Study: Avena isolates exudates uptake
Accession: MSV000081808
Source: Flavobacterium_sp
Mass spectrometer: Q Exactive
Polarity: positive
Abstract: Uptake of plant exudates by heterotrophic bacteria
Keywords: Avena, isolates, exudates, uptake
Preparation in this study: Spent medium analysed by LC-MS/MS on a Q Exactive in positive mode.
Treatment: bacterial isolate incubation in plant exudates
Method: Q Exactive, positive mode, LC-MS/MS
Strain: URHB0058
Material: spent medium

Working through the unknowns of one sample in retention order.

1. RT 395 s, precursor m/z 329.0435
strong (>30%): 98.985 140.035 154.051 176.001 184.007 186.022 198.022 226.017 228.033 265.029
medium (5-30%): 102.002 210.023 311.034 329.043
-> By mass alone: 140.035 C6H6NO3+.

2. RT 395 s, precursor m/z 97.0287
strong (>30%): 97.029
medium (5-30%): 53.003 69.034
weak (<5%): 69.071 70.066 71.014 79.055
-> By mass alone: 71.014 C3H3O2+, 69.034 C4H5O+.

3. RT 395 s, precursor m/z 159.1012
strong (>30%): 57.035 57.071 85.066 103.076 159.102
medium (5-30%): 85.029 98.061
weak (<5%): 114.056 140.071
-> By mass alone: 98.061 C5H8NO+, 85.066 C5H9O+, 85.029 C4H5O2+, 57.071 C4H9+, 57.035 C3H5O+.

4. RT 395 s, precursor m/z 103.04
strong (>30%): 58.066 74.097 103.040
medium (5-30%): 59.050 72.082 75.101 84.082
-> By mass alone: 59.050 C3H7O+.

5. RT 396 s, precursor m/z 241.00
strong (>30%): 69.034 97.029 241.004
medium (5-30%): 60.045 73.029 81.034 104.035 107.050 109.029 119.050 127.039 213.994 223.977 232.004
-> By mass alone: 97.029 C5H5O2+, 81.034 C5H5O+, 69.034 C4H5O+.

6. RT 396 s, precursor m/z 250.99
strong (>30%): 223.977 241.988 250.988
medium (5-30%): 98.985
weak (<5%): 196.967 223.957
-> Likely inorganic or metal-containing ion. (p = 0.80)

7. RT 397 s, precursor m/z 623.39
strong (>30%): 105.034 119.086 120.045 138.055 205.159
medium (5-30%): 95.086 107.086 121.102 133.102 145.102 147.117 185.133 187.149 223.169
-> By mass alone: 147.117 C11H15+, 145.102 C11H13+, 133.102 C10H13+, 121.102 C9H13+, 119.086 C9H11+, 107.086 C8H11+, 95.086 C7H11+.

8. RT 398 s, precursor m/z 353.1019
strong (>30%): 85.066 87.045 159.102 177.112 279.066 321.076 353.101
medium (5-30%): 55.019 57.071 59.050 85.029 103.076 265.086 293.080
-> By mass alone: 87.045 C4H7O2+, 85.066 C5H9O+, 85.029 C4H5O2+, 59.050 C3H7O+, 57.071 C4H9+, 55.019 C3H3O+.

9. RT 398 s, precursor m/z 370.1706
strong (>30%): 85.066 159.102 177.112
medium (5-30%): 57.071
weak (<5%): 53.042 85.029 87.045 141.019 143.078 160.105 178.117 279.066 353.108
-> By mass alone: 85.066 C5H9O+, 57.071 C4H9+.

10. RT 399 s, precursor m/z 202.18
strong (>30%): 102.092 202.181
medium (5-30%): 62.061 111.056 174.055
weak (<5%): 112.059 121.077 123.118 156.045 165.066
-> By mass alone: 102.092 C5H12NO+, 62.061 C2H8NO+.

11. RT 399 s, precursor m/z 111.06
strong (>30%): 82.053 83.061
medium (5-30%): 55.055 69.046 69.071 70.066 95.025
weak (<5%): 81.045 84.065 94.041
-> Not annotated.

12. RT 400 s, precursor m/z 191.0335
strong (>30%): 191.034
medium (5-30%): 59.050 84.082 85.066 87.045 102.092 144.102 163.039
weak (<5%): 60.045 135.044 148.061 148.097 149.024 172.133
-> By mass alone: 87.045 C4H7O2+, 60.045 C2H6NO+.

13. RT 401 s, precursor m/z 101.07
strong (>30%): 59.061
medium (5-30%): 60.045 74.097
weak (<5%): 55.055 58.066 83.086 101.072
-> By mass alone: 59.061 C2H7N2+.

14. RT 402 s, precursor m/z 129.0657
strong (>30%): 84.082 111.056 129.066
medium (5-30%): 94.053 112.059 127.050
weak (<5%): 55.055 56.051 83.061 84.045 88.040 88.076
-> By mass alone: 127.050 C5H7N2O2+, 111.056 C5H7N2O+.

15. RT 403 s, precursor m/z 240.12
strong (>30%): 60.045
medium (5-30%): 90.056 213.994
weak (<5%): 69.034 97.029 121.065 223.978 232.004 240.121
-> By mass alone: 90.056 C3H8NO2+, 60.045 C2H6NO+.
